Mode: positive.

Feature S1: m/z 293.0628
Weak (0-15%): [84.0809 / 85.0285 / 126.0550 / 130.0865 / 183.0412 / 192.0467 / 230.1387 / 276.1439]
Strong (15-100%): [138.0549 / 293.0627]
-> Low-mass fragments fit 138.0549 C7H8NO2+, 126.0550 C6H8NO2+, 85.0285 C4H5O2+, 84.0809 C5H10N+. Commonly read as 84.0809 (lysine or pipecolate immonium), though other structures fit. It comes off at 0.3 min.

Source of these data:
Organism or sample type: Rattus norvegicus
MS platform: maXis
Method: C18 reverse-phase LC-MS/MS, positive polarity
Material: feces
Project: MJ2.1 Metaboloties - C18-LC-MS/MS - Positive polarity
